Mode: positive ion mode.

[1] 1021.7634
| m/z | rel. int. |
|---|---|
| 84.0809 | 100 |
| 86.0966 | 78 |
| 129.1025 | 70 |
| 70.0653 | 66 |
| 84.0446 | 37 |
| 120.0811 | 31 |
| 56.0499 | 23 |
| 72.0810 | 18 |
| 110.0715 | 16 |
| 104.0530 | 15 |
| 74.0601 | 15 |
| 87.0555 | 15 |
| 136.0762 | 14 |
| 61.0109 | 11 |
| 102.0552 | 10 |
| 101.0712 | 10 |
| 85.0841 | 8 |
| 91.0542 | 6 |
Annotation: Fragments with one fitting formula: 136.0762 C8H10NO+, 120.0811 C8H10N+, 102.0552 C4H8NO2+, 101.0712 C4H9N2O+, 91.0542 C7H7+, 87.0555 C3H7N2O+, 86.0966 C5H12N+, 84.0809 C5H10N+, 84.0446 C4H6NO+, 74.0601 C3H8NO+, 72.0810 C4H10N+, 70.0653 C4H8N+, 56.0499 C3H6N+. Often a marker: 120.0811 (phenylalanine immonium), 86.0966 (leucine or isoleucine immonium), 84.0809 (lysine or pipecolate immonium); isomers are possible. Formula: undetermined. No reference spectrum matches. RT = 5.6 min

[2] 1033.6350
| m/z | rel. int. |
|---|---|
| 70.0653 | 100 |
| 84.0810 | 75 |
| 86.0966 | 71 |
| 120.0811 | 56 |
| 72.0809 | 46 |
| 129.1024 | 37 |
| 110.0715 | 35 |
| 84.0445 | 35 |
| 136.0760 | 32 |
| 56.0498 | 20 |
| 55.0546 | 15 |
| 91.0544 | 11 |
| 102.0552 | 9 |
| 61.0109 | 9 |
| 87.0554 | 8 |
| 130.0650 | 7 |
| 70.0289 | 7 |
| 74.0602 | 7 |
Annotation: Fragments with one fitting formula: 130.0650 C9H8N+, 120.0811 C8H10N+, 102.0552 C4H8NO2+, 91.0544 C7H7+, 87.0554 C3H7N2O+, 86.0966 C5H12N+, 84.0810 C5H10N+, 84.0445 C4H6NO+, 74.0602 C3H8NO+, 72.0809 C4H10N+, 70.0653 C4H8N+, 70.0289 C3H4NO+, 56.0498 C3H6N+, 55.0546 C4H7+. Often a marker: 120.0811 (phenylalanine immonium), 86.0966 (leucine or isoleucine immonium), 84.0810 (lysine or pipecolate immonium); isomers are possible. Formula: undetermined. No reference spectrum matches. RT = 5.6 min

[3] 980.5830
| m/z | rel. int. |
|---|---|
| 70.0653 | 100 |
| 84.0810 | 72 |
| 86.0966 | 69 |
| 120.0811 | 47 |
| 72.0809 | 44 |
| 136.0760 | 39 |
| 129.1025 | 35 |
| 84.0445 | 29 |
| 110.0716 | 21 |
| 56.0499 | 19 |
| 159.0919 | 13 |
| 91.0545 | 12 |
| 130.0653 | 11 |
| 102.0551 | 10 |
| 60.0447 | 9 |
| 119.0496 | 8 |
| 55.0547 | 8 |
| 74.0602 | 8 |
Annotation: Fragments with one fitting formula: 159.0919 C10H11N2+, 130.0653 C9H8N+, 120.0811 C8H10N+, 102.0551 C4H8NO2+, 91.0545 C7H7+, 86.0966 C5H12N+, 84.0810 C5H10N+, 84.0445 C4H6NO+, 74.0602 C3H8NO+, 72.0809 C4H10N+, 70.0653 C4H8N+, 60.0447 C2H6NO+, 56.0499 C3H6N+, 55.0547 C4H7+. Often a marker: 120.0811 (phenylalanine immonium), 86.0966 (leucine or isoleucine immonium), 84.0810 (lysine or pipecolate immonium); isomers are possible. Formula: undetermined. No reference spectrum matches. RT = 5.6 min

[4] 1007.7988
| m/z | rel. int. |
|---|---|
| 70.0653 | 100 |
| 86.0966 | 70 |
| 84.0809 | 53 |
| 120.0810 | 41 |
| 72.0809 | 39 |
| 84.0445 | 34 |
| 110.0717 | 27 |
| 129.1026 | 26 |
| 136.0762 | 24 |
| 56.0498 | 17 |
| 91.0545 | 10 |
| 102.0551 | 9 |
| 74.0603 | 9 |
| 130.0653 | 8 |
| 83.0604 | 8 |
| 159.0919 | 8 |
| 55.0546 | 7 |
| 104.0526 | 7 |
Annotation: Fragments with one fitting formula: 159.0919 C10H11N2+, 136.0762 C8H10NO+, 130.0653 C9H8N+, 120.0810 C8H10N+, 102.0551 C4H8NO2+, 91.0545 C7H7+, 86.0966 C5H12N+, 84.0809 C5H10N+, 84.0445 C4H6NO+, 83.0604 C4H7N2+, 74.0603 C3H8NO+, 72.0809 C4H10N+, 70.0653 C4H8N+, 56.0498 C3H6N+, 55.0546 C4H7+. Often a marker: 136.0762 (tyrosine immonium), 120.0810 (phenylalanine immonium), 86.0966 (leucine or isoleucine immonium); isomers are possible. Formula: undetermined. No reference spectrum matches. RT = 5.6 min

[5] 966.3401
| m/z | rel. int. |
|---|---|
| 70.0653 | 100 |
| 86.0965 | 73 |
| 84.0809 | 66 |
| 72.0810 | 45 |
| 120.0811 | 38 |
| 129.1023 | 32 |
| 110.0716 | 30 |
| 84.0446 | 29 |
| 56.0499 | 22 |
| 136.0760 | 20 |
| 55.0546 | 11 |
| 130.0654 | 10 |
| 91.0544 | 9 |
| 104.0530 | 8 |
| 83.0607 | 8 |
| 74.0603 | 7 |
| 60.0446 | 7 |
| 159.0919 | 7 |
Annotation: Fragments with one fitting formula: 159.0919 C10H11N2+, 130.0654 C9H8N+, 120.0811 C8H10N+, 91.0544 C7H7+, 86.0965 C5H12N+, 84.0809 C5H10N+, 84.0446 C4H6NO+, 83.0607 C4H7N2+, 74.0603 C3H8NO+, 72.0810 C4H10N+, 70.0653 C4H8N+, 60.0446 C2H6NO+, 56.0499 C3H6N+, 55.0546 C4H7+. Often a marker: 120.0811 (phenylalanine immonium), 86.0965 (leucine or isoleucine immonium), 84.0809 (lysine or pipecolate immonium); isomers are possible. Formula: undetermined. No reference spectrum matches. RT = 5.7 min

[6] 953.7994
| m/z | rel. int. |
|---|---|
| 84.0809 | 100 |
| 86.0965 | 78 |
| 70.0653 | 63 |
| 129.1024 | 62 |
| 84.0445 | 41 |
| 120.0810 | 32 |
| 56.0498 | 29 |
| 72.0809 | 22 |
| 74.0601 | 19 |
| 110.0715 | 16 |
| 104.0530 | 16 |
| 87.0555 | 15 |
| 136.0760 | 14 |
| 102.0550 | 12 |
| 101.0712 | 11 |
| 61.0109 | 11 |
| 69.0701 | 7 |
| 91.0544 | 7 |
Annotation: Fragments with one fitting formula: 120.0810 C8H10N+, 102.0550 C4H8NO2+, 101.0712 C4H9N2O+, 91.0544 C7H7+, 87.0555 C3H7N2O+, 86.0965 C5H12N+, 84.0809 C5H10N+, 84.0445 C4H6NO+, 74.0601 C3H8NO+, 72.0809 C4H10N+, 70.0653 C4H8N+, 69.0701 C5H9+, 56.0498 C3H6N+. Often a marker: 120.0810 (phenylalanine immonium), 86.0965 (leucine or isoleucine immonium), 84.0809 (lysine or pipecolate immonium); isomers are possible. Formula: undetermined. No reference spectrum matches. RT = 5.7 min

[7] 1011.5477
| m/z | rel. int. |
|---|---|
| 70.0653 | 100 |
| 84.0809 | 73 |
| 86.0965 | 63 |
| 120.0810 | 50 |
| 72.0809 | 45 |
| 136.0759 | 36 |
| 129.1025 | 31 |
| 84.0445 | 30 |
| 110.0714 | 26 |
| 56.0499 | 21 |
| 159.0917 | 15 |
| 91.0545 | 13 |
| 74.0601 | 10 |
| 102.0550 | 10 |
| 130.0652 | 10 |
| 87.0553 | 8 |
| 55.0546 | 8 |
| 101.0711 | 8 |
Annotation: Fragments with one fitting formula: 159.0917 C10H11N2+, 130.0652 C9H8N+, 120.0810 C8H10N+, 102.0550 C4H8NO2+, 101.0711 C4H9N2O+, 91.0545 C7H7+, 87.0553 C3H7N2O+, 86.0965 C5H12N+, 84.0809 C5H10N+, 84.0445 C4H6NO+, 74.0601 C3H8NO+, 72.0809 C4H10N+, 70.0653 C4H8N+, 56.0499 C3H6N+, 55.0546 C4H7+. Often a marker: 159.0917 (tryptophan immonium), 120.0810 (phenylalanine immonium), 86.0965 (leucine or isoleucine immonium); isomers are possible. Formula: undetermined. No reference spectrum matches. RT = 5.7 min

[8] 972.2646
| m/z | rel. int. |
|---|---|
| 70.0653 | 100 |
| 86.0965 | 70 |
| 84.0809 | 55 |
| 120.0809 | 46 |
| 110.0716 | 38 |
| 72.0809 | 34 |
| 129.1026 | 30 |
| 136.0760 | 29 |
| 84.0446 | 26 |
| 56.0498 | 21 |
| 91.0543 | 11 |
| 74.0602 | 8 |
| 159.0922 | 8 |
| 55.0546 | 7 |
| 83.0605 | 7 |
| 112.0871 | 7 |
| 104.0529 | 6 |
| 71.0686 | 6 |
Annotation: Fragments with one fitting formula: 159.0922 C10H11N2+, 120.0809 C8H10N+, 91.0543 C7H7+, 86.0965 C5H12N+, 84.0809 C5H10N+, 84.0446 C4H6NO+, 83.0605 C4H7N2+, 74.0602 C3H8NO+, 72.0809 C4H10N+, 70.0653 C4H8N+, 56.0498 C3H6N+, 55.0546 C4H7+. Often a marker: 120.0809 (phenylalanine immonium), 86.0965 (leucine or isoleucine immonium), 84.0809 (lysine or pipecolate immonium); isomers are possible. Formula: undetermined. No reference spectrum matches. RT = 5.7 min

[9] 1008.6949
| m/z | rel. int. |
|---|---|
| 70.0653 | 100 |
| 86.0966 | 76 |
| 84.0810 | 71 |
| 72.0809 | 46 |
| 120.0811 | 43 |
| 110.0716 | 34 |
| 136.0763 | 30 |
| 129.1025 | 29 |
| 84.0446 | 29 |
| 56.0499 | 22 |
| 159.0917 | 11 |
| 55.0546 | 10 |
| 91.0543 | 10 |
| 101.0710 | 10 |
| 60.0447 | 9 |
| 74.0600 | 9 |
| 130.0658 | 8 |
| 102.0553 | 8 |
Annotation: Fragments with one fitting formula: 159.0917 C10H11N2+, 136.0763 C8H10NO+, 130.0658 C9H8N+, 120.0811 C8H10N+, 102.0553 C4H8NO2+, 101.0710 C4H9N2O+, 91.0543 C7H7+, 86.0966 C5H12N+, 84.0810 C5H10N+, 84.0446 C4H6NO+, 74.0600 C3H8NO+, 72.0809 C4H10N+, 70.0653 C4H8N+, 60.0447 C2H6NO+, 56.0499 C3H6N+, 55.0546 C4H7+. Often a marker: 136.0763 (tyrosine immonium), 120.0811 (phenylalanine immonium), 86.0966 (leucine or isoleucine immonium); isomers are possible. Formula: undetermined. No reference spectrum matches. RT = 5.7 min

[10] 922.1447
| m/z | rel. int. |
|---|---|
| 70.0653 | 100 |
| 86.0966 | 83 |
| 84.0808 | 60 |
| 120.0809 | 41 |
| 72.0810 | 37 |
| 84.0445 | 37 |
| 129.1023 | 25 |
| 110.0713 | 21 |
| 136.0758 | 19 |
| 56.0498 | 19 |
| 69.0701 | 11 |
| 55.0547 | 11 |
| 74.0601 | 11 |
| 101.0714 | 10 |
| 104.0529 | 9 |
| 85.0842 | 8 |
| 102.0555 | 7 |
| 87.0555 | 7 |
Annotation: Fragments with one fitting formula: 120.0809 C8H10N+, 102.0555 C4H8NO2+, 101.0714 C4H9N2O+, 87.0555 C3H7N2O+, 86.0966 C5H12N+, 84.0808 C5H10N+, 84.0445 C4H6NO+, 74.0601 C3H8NO+, 72.0810 C4H10N+, 70.0653 C4H8N+, 69.0701 C5H9+, 56.0498 C3H6N+, 55.0547 C4H7+. Often a marker: 120.0809 (phenylalanine immonium), 86.0966 (leucine or isoleucine immonium), 84.0808 (lysine or pipecolate immonium); isomers are possible. Formula: undetermined. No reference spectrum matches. RT = 5.7 min

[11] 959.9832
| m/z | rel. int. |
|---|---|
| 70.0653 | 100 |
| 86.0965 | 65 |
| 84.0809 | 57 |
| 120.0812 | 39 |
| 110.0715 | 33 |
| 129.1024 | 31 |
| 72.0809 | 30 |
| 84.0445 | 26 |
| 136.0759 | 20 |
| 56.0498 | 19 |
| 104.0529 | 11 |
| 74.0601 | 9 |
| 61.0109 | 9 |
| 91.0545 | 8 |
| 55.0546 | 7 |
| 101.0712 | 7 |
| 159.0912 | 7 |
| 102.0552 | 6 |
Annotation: Fragments with one fitting formula: 159.0912 C10H11N2+, 120.0812 C8H10N+, 102.0552 C4H8NO2+, 101.0712 C4H9N2O+, 91.0545 C7H7+, 86.0965 C5H12N+, 84.0809 C5H10N+, 84.0445 C4H6NO+, 74.0601 C3H8NO+, 72.0809 C4H10N+, 70.0653 C4H8N+, 56.0498 C3H6N+, 55.0546 C4H7+. Often a marker: 120.0812 (phenylalanine immonium), 86.0965 (leucine or isoleucine immonium), 84.0809 (lysine or pipecolate immonium); isomers are possible. Formula: undetermined. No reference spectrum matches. RT = 5.7 min

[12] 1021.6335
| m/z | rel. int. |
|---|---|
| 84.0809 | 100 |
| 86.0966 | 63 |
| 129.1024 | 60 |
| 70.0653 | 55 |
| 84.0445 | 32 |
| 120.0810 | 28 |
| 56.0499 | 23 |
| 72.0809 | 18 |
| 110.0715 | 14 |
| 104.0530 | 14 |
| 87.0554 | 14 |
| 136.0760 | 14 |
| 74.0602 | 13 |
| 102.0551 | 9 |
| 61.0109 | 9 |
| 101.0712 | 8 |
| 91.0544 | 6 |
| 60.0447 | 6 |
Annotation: Fragments with one fitting formula: 120.0810 C8H10N+, 102.0551 C4H8NO2+, 101.0712 C4H9N2O+, 91.0544 C7H7+, 87.0554 C3H7N2O+, 86.0966 C5H12N+, 84.0809 C5H10N+, 84.0445 C4H6NO+, 74.0602 C3H8NO+, 72.0809 C4H10N+, 70.0653 C4H8N+, 60.0447 C2H6NO+, 56.0499 C3H6N+. Often a marker: 120.0810 (phenylalanine immonium), 86.0966 (leucine or isoleucine immonium), 84.0809 (lysine or pipecolate immonium); isomers are possible. Formula: undetermined. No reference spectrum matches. RT = 5.8 min

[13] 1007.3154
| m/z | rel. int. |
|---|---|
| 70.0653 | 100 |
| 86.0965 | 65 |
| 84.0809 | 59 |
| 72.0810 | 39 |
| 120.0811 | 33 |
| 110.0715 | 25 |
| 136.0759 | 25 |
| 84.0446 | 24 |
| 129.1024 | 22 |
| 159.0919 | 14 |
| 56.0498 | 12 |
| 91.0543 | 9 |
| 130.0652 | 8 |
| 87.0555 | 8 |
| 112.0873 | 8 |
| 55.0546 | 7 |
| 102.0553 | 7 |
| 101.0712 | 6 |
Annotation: Fragments with one fitting formula: 159.0919 C10H11N2+, 130.0652 C9H8N+, 120.0811 C8H10N+, 102.0553 C4H8NO2+, 101.0712 C4H9N2O+, 91.0543 C7H7+, 87.0555 C3H7N2O+, 86.0965 C5H12N+, 84.0809 C5H10N+, 84.0446 C4H6NO+, 72.0810 C4H10N+, 70.0653 C4H8N+, 56.0498 C3H6N+, 55.0546 C4H7+. Often a marker: 120.0811 (phenylalanine immonium), 86.0965 (leucine or isoleucine immonium), 84.0809 (lysine or pipecolate immonium); isomers are possible. Formula: undetermined. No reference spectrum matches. RT = 5.8 min

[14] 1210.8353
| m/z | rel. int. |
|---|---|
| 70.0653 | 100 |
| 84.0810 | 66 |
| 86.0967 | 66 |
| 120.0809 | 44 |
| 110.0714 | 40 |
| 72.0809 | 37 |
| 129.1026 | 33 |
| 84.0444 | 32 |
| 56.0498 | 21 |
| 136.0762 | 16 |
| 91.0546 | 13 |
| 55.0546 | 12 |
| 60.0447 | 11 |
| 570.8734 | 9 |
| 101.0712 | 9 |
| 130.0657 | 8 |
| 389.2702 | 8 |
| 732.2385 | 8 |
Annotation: Fragments with one fitting formula: 136.0762 C8H10NO+, 130.0657 C9H8N+, 120.0809 C8H10N+, 101.0712 C4H9N2O+, 91.0546 C7H7+, 86.0967 C5H12N+, 84.0810 C5H10N+, 84.0444 C4H6NO+, 72.0809 C4H10N+, 70.0653 C4H8N+, 60.0447 C2H6NO+, 56.0498 C3H6N+, 55.0546 C4H7+. Often a marker: 136.0762 (tyrosine immonium), 120.0809 (phenylalanine immonium), 86.0967 (leucine or isoleucine immonium); isomers are possible. Formula: undetermined. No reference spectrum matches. RT = 5.8 min

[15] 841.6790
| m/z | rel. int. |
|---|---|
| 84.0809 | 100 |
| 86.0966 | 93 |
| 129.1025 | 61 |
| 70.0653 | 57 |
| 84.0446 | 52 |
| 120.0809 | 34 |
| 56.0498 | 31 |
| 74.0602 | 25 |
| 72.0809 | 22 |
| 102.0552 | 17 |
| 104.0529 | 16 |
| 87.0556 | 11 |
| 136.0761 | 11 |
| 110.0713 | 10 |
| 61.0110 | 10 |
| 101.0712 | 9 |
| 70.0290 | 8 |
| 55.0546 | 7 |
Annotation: Fragments with one fitting formula: 120.0809 C8H10N+, 102.0552 C4H8NO2+, 101.0712 C4H9N2O+, 87.0556 C3H7N2O+, 86.0966 C5H12N+, 84.0809 C5H10N+, 84.0446 C4H6NO+, 74.0602 C3H8NO+, 72.0809 C4H10N+, 70.0653 C4H8N+, 70.0290 C3H4NO+, 56.0498 C3H6N+, 55.0546 C4H7+. Often a marker: 120.0809 (phenylalanine immonium), 86.0966 (leucine or isoleucine immonium), 84.0809 (lysine or pipecolate immonium); isomers are possible. Formula: undetermined. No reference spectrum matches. RT = 5.8 min

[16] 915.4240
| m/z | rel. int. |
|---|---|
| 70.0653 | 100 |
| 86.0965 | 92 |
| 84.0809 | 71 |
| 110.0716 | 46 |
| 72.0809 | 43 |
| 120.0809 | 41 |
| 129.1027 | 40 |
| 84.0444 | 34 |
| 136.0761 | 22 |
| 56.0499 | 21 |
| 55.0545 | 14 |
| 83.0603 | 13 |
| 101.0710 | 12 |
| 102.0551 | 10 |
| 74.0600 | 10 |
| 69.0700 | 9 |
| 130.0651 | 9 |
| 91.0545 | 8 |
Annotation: Fragments with one fitting formula: 130.0651 C9H8N+, 129.1027 C6H13N2O+, 120.0809 C8H10N+, 102.0551 C4H8NO2+, 101.0710 C4H9N2O+, 91.0545 C7H7+, 86.0965 C5H12N+, 84.0809 C5H10N+, 84.0444 C4H6NO+, 83.0603 C4H7N2+, 74.0600 C3H8NO+, 72.0809 C4H10N+, 70.0653 C4H8N+, 69.0700 C5H9+, 56.0499 C3H6N+, 55.0545 C4H7+. Often a marker: 120.0809 (phenylalanine immonium), 86.0965 (leucine or isoleucine immonium), 84.0809 (lysine or pipecolate immonium); isomers are possible. Formula: undetermined. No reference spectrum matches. RT = 5.8 min

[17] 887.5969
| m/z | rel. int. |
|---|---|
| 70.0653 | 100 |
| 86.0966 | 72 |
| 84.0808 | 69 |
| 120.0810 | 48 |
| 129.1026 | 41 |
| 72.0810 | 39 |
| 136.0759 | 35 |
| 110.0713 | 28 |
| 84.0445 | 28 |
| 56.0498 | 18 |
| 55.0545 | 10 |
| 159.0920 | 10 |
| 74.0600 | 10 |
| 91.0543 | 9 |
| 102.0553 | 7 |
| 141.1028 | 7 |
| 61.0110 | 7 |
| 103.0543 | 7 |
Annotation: Fragments with one fitting formula: 159.0920 C10H11N2+, 141.1028 C7H13N2O+, 120.0810 C8H10N+, 103.0543 C8H7+, 102.0553 C4H8NO2+, 91.0543 C7H7+, 86.0966 C5H12N+, 84.0808 C5H10N+, 84.0445 C4H6NO+, 74.0600 C3H8NO+, 72.0810 C4H10N+, 70.0653 C4H8N+, 56.0498 C3H6N+, 55.0545 C4H7+. Often a marker: 120.0810 (phenylalanine immonium), 86.0966 (leucine or isoleucine immonium), 84.0808 (lysine or pipecolate immonium); isomers are possible. Formula: undetermined. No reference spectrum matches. RT = 5.8 min

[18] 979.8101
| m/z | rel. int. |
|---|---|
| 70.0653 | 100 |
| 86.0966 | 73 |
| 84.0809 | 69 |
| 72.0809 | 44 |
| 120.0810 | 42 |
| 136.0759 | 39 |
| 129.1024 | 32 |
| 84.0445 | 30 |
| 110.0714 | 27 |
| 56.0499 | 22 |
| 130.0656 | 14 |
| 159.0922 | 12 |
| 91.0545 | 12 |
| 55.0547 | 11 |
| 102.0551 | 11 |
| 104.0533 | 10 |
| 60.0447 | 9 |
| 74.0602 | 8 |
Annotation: Fragments with one fitting formula: 130.0656 C9H8N+, 120.0810 C8H10N+, 102.0551 C4H8NO2+, 91.0545 C7H7+, 86.0966 C5H12N+, 84.0809 C5H10N+, 84.0445 C4H6NO+, 74.0602 C3H8NO+, 72.0809 C4H10N+, 70.0653 C4H8N+, 60.0447 C2H6NO+, 56.0499 C3H6N+, 55.0547 C4H7+. Often a marker: 120.0810 (phenylalanine immonium), 86.0966 (leucine or isoleucine immonium), 84.0809 (lysine or pipecolate immonium); isomers are possible. Formula: undetermined. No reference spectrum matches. RT = 5.8 min

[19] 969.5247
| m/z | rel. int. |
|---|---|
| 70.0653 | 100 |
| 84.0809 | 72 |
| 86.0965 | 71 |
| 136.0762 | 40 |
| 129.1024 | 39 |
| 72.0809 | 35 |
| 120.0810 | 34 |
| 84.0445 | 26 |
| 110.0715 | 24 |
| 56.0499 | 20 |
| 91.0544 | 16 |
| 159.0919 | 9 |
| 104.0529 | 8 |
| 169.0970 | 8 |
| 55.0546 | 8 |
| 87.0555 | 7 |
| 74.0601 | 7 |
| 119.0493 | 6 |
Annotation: Fragments with one fitting formula: 159.0919 C10H11N2+, 136.0762 C8H10NO+, 120.0810 C8H10N+, 91.0544 C7H7+, 87.0555 C3H7N2O+, 86.0965 C5H12N+, 84.0809 C5H10N+, 84.0445 C4H6NO+, 74.0601 C3H8NO+, 72.0809 C4H10N+, 70.0653 C4H8N+, 56.0499 C3H6N+, 55.0546 C4H7+. Often a marker: 136.0762 (tyrosine immonium), 120.0810 (phenylalanine immonium), 91.0544 (benzyl or tropylium); isomers are possible. Formula: undetermined. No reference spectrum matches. RT = 5.8 min

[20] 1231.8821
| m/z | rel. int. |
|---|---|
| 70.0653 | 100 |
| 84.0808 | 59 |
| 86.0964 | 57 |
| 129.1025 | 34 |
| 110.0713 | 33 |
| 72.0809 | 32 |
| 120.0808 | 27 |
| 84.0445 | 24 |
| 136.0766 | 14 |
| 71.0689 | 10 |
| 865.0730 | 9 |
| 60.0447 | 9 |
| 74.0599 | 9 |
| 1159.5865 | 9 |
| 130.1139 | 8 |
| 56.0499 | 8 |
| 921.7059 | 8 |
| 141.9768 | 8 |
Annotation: Fragments with one fitting formula: 136.0766 C8H10NO+, 120.0808 C8H10N+, 86.0964 C5H12N+, 84.0808 C5H10N+, 84.0445 C4H6NO+, 74.0599 C3H8NO+, 72.0809 C4H10N+, 70.0653 C4H8N+, 60.0447 C2H6NO+, 56.0499 C3H6N+. Often a marker: 120.0808 (phenylalanine immonium), 86.0964 (leucine or isoleucine immonium), 84.0808 (lysine or pipecolate immonium); isomers are possible. Formula: undetermined. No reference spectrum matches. RT = 5.9 min

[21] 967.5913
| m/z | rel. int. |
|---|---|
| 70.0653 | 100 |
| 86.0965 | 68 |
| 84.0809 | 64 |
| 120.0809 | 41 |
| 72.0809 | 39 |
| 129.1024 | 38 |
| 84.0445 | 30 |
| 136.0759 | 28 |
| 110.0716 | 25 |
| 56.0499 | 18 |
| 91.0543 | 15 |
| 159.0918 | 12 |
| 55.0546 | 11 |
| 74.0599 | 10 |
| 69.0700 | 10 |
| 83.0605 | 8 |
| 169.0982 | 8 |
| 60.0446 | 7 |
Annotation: Fragments with one fitting formula: 159.0918 C10H11N2+, 120.0809 C8H10N+, 91.0543 C7H7+, 86.0965 C5H12N+, 84.0809 C5H10N+, 84.0445 C4H6NO+, 83.0605 C4H7N2+, 74.0599 C3H8NO+, 72.0809 C4H10N+, 70.0653 C4H8N+, 69.0700 C5H9+, 60.0446 C2H6NO+, 56.0499 C3H6N+, 55.0546 C4H7+. Often a marker: 120.0809 (phenylalanine immonium), 86.0965 (leucine or isoleucine immonium), 84.0809 (lysine or pipecolate immonium); isomers are possible. Formula: undetermined. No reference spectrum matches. RT = 5.9 min

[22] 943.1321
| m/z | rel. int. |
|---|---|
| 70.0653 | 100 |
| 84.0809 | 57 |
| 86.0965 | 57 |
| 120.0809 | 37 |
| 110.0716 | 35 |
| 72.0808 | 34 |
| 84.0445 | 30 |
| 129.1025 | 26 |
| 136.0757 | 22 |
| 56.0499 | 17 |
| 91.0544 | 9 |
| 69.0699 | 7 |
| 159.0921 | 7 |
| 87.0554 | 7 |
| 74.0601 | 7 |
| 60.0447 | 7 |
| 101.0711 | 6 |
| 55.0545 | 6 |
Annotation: Fragments with one fitting formula: 159.0921 C10H11N2+, 120.0809 C8H10N+, 101.0711 C4H9N2O+, 91.0544 C7H7+, 87.0554 C3H7N2O+, 86.0965 C5H12N+, 84.0809 C5H10N+, 84.0445 C4H6NO+, 74.0601 C3H8NO+, 72.0808 C4H10N+, 70.0653 C4H8N+, 69.0699 C5H9+, 60.0447 C2H6NO+, 56.0499 C3H6N+, 55.0545 C4H7+. Often a marker: 120.0809 (phenylalanine immonium), 86.0965 (leucine or isoleucine immonium), 84.0809 (lysine or pipecolate immonium); isomers are possible. Formula: undetermined. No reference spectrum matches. RT = 5.9 min

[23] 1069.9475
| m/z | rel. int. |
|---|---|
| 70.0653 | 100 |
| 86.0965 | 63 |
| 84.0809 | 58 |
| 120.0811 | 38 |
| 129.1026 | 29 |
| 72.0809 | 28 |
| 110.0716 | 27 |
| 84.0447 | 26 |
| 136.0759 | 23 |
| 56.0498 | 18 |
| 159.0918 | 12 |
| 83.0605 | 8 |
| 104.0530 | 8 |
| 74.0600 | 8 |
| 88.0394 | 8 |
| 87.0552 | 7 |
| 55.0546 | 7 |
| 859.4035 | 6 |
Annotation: Fragments with one fitting formula: 159.0918 C10H11N2+, 120.0811 C8H10N+, 88.0394 C3H6NO2+, 87.0552 C3H7N2O+, 86.0965 C5H12N+, 84.0809 C5H10N+, 84.0447 C4H6NO+, 83.0605 C4H7N2+, 74.0600 C3H8NO+, 72.0809 C4H10N+, 70.0653 C4H8N+, 56.0498 C3H6N+, 55.0546 C4H7+. Often a marker: 120.0811 (phenylalanine immonium), 86.0965 (leucine or isoleucine immonium), 84.0809 (lysine or pipecolate immonium); isomers are possible. Formula: undetermined. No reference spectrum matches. RT = 5.9 min

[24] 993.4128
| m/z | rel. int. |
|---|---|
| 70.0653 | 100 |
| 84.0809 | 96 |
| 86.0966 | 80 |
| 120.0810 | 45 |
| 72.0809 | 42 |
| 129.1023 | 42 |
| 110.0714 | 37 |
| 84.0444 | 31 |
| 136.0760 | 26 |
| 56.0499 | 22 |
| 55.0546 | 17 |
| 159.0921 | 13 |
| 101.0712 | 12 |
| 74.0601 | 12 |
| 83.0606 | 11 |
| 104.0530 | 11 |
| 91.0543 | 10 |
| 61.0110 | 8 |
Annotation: Fragments with one fitting formula: 159.0921 C10H11N2+, 120.0810 C8H10N+, 101.0712 C4H9N2O+, 91.0543 C7H7+, 86.0966 C5H12N+, 84.0809 C5H10N+, 84.0444 C4H6NO+, 83.0606 C4H7N2+, 74.0601 C3H8NO+, 72.0809 C4H10N+, 70.0653 C4H8N+, 56.0499 C3H6N+, 55.0546 C4H7+. Often a marker: 120.0810 (phenylalanine immonium), 86.0966 (leucine or isoleucine immonium), 84.0809 (lysine or pipecolate immonium); isomers are possible. Formula: undetermined. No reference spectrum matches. RT = 5.9 min

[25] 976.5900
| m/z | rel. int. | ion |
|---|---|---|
| 70.0653 | 100 | C4H8N+ |
| 86.0966 | 69 | C5H12N+ |
| 84.0808 | 55 | C5H10N+ |
| 129.1023 | 44 | C6H13N2O+ |
| 72.0809 | 38 | C4H10N+ |
| 110.0715 | 33 | C5H8N3+ |
| 136.0761 | 28 | C8H10NO+ |
| 120.0810 | 24 | C8H10N+ |
| 84.0445 | 21 | C4H6NO+ |
| 56.0499 | 14 | C3H6N+ |
| 55.0545 | 9 | C4H7+ |
| 60.0448 | 9 | C2H6NO+ |
| 132.0807 | 8 | C9H10N+ |
| 115.0869 | 8 | C5H11N2O+ |
| 91.0544 | 8 | C7H7+ |
| 159.0911 | 8 | C10H11N2+ |
| 104.0526 | 7 |  |
| 954.3344 | 7 |  |
Annotation: Ion formula probably C51H78N9O10+. Confidence 0.58. RT = 5.9 min

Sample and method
Organism or sample type: Mus musculus
MS platform: Q Exactive
Study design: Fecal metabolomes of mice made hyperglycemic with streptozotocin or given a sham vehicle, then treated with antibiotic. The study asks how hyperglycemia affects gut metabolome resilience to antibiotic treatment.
Strain: C57BL/6J
Method: Q Exactive
Material: feces
Title: Hyperglycemic Gut Antibiotic Resilience
Tags: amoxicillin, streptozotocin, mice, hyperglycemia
